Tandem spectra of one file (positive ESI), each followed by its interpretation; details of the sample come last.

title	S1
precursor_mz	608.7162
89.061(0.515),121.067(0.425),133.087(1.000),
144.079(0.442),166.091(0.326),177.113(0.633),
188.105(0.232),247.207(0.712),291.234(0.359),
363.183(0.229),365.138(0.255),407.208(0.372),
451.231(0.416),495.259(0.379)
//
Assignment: Low-mass fragments fit 89.061 C4H9O2+. Possible markers: 89.061 (polyethylene glycol unit). Formula: undetermined. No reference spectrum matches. RT 6.9 min.

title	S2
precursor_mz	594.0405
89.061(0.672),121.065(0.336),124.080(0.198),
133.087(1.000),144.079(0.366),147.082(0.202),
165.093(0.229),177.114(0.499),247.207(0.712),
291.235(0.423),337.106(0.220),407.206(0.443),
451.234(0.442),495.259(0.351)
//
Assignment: Low-mass fragments fit 89.061 C4H9O2+. Possible markers: 89.061 (polyethylene glycol unit). Formula: undetermined. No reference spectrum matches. RT 6.9 min.

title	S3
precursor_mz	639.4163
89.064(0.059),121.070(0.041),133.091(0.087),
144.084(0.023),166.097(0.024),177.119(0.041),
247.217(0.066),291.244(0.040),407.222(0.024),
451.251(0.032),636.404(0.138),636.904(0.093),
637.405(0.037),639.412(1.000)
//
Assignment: Ion formula probably C33H60NaO10+. A better scan would help confirm this. RT 7.0 min.

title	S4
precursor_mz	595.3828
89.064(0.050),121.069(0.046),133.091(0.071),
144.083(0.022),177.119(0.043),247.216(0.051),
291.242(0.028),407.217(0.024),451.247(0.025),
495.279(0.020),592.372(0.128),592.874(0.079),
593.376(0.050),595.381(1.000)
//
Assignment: Ion formula probably C31H56NaO9+. A better scan would help confirm this. RT 7.0 min.

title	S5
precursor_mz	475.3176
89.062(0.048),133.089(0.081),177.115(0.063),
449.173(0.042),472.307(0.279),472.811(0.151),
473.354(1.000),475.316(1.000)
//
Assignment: Ion formula probably C27H43N2O5+. This spectrum alone may not be enough to confirm it. Some main peaks are unassigned, so the spectrum may be mixed. RT 7.3 min.

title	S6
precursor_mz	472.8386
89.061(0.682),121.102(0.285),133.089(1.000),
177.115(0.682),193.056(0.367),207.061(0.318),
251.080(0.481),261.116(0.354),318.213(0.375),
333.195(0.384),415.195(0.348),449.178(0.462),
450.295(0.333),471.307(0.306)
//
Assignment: Low-mass fragments fit 121.102 C9H13+, 89.061 C4H9O2+. Possible markers: 89.061 (polyethylene glycol unit). Formula: undetermined. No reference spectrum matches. RT 7.3 min.

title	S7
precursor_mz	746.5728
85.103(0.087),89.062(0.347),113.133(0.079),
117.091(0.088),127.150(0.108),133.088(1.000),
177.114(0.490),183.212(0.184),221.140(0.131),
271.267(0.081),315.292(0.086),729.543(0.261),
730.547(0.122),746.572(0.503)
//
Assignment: Ion C37H80NO13+, likely [M+NH4]+ of C37H76O13; structure open. Class: Organooxygen compounds. A better scan would help confirm this. (p = 0.79). RT 7.3 min.
Chance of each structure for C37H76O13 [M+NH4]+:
CCCCCCCCCCCCCOCCOCCOCCOCCOCCOCCOCCOCCOCCOCCOCCOCCO, p=0.32
other, p=0.68
Annotated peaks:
89.062 C4H9O2+
113.133 C8H17+
117.091 C6H13O2+
127.150 C9H19+
133.088 C6H13O3+
177.114 C8H17O4+
183.212 C13H27+
221.140 C10H21O5+
315.292 C19H39O3+
729.543 C37H77O13+
746.572 precursor

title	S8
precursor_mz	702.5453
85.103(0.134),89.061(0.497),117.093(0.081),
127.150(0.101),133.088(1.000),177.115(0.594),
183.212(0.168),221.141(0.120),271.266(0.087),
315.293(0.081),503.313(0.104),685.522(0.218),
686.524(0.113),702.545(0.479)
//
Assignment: Ion formula probably C35H76NO12+. A better scan would help confirm this. (p = 0.65). RT 7.3 min.
Annotated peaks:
85.103 C6H13+
89.061 C4H9O2+
117.093 C6H13O2+
133.088 C6H13O3+
183.212 C13H27+
221.141 C10H21O5+
271.266 C17H35O2+
702.545 precursor

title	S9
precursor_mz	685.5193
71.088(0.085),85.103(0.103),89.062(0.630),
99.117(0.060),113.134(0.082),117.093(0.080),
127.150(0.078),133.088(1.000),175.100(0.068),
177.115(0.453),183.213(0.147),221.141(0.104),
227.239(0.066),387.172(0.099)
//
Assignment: Ion C35H73O12+, likely [M+H]+ of C35H72O12; structure open. Class: Organooxygen compounds. (p = 0.89). RT 7.4 min.
Chance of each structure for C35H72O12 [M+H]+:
CCCCCCCCCCCCCOCCOCCOCCOCCOCCOCCOCCOCCOCCOCCOCCO, p=0.42
CC(C)CCCCCCCCCCOCCOCCOCCOCCOCCOCCOCCOCCOCCOCCOCCO, p=0.05
other, p=0.53
Annotated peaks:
89.062 C4H9O2+
99.117 C7H15+
113.134 C8H17+
127.150 C9H19+
133.088 C6H13O3+
183.213 C13H27+
221.141 C10H21O5+
227.239 C15H31O+

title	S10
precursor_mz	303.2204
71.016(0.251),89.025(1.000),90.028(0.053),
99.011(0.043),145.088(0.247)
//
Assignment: Ion C16H31O5+, likely [M+H]+ of C16H30O5; structure open. A better scan would help confirm this. (p = 0.81). RT 7.5 min.
Chance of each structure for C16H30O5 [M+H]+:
dibutyl 2-butoxybutanedioate, CCCCOC(=O)CC(OCCCC)C(=O)OCCCC, p=0.47
bis(2-methylpropyl) 2-(2-methylpropoxy)butanedioate, CC(C)COC(=O)CC(OCC(C)C)C(=O)OCC(C)C, p=0.08
other, p=0.45
Annotated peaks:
89.025 C3H5O3+
145.088 C7H13O3+

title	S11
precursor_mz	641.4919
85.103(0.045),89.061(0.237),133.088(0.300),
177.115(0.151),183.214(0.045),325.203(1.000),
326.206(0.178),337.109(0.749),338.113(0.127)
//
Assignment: Ion C33H69O11+, likely [M+H]+ of C33H68O11; structure open. Class: Organooxygen compounds. A better scan would help confirm this. (p = 0.84). RT 7.5 min.
Chance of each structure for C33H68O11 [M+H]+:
C13-Alcohol-10-ethoxylate, CCCCCCCCCCCCCOCCOCCOCCOCCOCCOCCOCCOCCOCCOCCO, p=0.27
other, p=0.73
Annotated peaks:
85.103 C6H13+
89.061 C4H9O2+
133.088 C6H13O3+
325.203 C18H29O5+

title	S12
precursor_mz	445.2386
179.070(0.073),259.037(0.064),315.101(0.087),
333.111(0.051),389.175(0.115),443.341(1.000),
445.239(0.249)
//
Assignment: Ion formula probably C20H39NaO7P+. A better scan would help confirm this. Some main peaks are unassigned, so the spectrum may be mixed. RT 7.5 min.

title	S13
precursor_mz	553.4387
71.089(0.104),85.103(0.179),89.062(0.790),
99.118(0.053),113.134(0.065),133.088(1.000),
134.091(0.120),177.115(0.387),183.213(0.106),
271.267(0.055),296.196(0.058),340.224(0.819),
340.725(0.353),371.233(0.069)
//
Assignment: Ion formula probably C29H61O9+. A better scan would help confirm this. Some main peaks are unassigned, so the spectrum may be mixed. RT 7.5 min.

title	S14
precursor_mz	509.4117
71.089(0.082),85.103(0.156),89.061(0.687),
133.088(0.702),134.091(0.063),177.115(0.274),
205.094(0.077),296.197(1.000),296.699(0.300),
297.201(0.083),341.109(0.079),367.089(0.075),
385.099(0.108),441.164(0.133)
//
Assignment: Ion formula probably C27H57O8+. A better scan would help confirm this. Some main peaks are unassigned, so the spectrum may be mixed. RT 7.5 min.

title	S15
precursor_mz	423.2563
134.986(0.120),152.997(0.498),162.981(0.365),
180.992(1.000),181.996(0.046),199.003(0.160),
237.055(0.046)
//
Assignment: [M+H]+ of C20H39O7P; best candidate, uncertain: dibutyl 2-dibutoxyphosphorylbutanedioate, CCCCOC(=O)CC(C(=O)OCCCC)P(=O)(OCCCC)OCCCC. A better scan would help confirm this. (p = 0.55). RT 7.5 min.
Chance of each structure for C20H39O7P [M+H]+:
dibutyl 2-dibutoxyphosphorylbutanedioate, CCCCOC(=O)CC(C(=O)OCCCC)P(=O)(OCCCC)OCCCC, p=0.55
other, p=0.45
Annotated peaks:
134.986 C3H4O4P+
152.997 C3H6O5P+
180.992 C4H6O6P+
237.055 C8H14O6P+

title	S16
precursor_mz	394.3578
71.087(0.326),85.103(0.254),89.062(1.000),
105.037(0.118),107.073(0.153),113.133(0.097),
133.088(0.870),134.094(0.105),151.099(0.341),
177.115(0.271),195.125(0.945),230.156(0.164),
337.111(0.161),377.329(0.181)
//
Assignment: Ion C21H48NO5+, likely [M+NH4]+ of C21H44O5; structure open. RT 7.5 min.

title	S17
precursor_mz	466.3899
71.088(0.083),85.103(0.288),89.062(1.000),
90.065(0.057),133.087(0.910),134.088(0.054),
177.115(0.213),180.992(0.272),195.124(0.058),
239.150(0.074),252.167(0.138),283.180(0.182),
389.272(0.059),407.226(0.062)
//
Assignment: Low-mass fragments fit 89.062 C4H9O2+, 85.103 C6H13+. Possible markers: 89.062 (polyethylene glycol unit). Formula: undetermined. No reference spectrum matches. RT 7.5 min.

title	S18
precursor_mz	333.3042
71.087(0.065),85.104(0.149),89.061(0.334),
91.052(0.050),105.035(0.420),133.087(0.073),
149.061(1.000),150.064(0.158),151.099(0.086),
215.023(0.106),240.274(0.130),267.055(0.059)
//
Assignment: Ion formula probably C19H41O4+. A better scan would help confirm this. RT 7.6 min.

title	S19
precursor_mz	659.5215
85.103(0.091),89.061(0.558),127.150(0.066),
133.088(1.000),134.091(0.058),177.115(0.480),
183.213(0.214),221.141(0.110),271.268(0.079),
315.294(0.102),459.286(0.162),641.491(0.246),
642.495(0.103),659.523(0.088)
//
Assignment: Low-mass fragments fit 127.150 C9H19+, 89.061 C4H9O2+, 85.103 C6H13+. Possible markers: 89.061 (polyethylene glycol unit). Formula: undetermined. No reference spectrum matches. RT 7.6 min.

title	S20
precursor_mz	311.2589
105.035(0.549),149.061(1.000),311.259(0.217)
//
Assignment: Ion formula probably C19H35O3+. Another ion of the same compound would help confirm this. RT 7.7 min.

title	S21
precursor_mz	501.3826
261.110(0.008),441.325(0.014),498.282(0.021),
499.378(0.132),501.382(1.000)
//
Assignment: Ion formula probably C26H54NaO7+. Another ion of the same compound would help confirm this. RT 7.8 min.

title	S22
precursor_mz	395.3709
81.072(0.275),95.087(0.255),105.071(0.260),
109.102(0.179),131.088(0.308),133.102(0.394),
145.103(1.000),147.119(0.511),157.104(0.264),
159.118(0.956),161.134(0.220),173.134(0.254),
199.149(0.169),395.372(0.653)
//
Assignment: Ion C29H47+, likely [M+H-2H2O]+ of C29H50O2; structure open. (p = 0.90). RT 7.8 min.
Annotated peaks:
81.072 C6H9+
95.087 C7H11+
105.071 C8H9+
109.102 C8H13+
131.088 C10H11+
133.102 C10H13+
145.103 C11H13+
159.118 C12H15+
161.134 C12H17+
173.134 C13H17+
199.149 C15H19+
395.372 precursor

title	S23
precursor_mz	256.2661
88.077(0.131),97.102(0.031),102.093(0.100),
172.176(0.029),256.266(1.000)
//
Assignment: Tentatively Palmitamide, CCCCCCCCCCCCCCCC(N)=O or a related isomer (C16H33NO, [M+H]+). Class: Fatty Acyls. (p = 0.64). RT 7.8 min.
Chance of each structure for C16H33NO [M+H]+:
Palmitamide, CCCCCCCCCCCCCCCC(N)=O, p=0.47
N-methylpentadecanamide, CCCCCCCCCCCCCCC(=O)NC, p=0.05
other, p=0.48
Annotated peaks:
88.077 C4H10NO+
97.102 C7H13+
102.093 C5H12NO+
256.266 precursor

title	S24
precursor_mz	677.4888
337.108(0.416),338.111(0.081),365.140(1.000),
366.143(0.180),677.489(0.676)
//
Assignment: Ion formula probably C34H70NaO11+. Another ion of the same compound would help confirm this. RT 7.8 min.

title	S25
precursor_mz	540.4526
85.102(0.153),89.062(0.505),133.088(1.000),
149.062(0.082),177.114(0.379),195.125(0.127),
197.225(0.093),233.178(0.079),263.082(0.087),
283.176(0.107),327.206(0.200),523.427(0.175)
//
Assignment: Ion formula probably C28H62NO8+. A better scan would help confirm this. (p = 0.73). RT 7.9 min.
Annotated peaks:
85.102 C6H13+
149.062 C9H9O2+
195.125 C8H19O5+
197.225 C14H29+
283.176 C12H27O7+
523.427 C28H59O8+

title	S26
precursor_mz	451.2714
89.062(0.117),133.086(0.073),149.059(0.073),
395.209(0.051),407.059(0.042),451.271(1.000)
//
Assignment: Ion formula probably C23H40NaO7+. Another ion of the same compound would help confirm this. (p = 0.58). RT 7.9 min.
Annotated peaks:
89.062 C4H9O2+
133.086 C6H13O3+
395.209 C19H32NaO7+
451.271 precursor

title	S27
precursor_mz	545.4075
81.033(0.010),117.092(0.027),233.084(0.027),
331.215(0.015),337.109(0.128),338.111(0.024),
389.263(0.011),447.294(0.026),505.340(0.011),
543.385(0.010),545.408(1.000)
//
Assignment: Ion formula probably C28H58NaO8+. Another ion of the same compound would help confirm this. RT 7.9 min.

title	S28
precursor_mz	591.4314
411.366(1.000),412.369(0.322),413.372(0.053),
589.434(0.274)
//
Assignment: Ion formula probably C35H59O7+. A better scan would help confirm this. (p = 0.68). RT 8.0 min.
Chance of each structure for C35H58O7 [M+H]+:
CCC(CCC(C)C1CCC2C3C(=O)C=C4CC(OC5OC(CO)C(O)C(O)C5O)CCC4(C)C3CCC12C)C(C)C, p=0.18
other, p=0.82
Annotated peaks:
411.366 C29H47O+

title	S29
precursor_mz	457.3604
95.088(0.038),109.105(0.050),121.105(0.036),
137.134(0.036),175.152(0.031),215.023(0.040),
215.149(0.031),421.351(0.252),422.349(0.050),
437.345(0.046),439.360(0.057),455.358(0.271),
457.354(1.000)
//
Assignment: Ion formula probably C30H47O3+. The selected precursor is its M+2 isotope peak. RT 8.1 min.

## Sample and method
Species: Homo sapiens
Instrument: maXis
Preparation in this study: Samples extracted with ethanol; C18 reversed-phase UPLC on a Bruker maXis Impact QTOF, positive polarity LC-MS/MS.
Method: C18 RP-UPLC maXis Impact positive mode
Material: oral cavity swab
Clinical group: healthy late preterm infant
Repository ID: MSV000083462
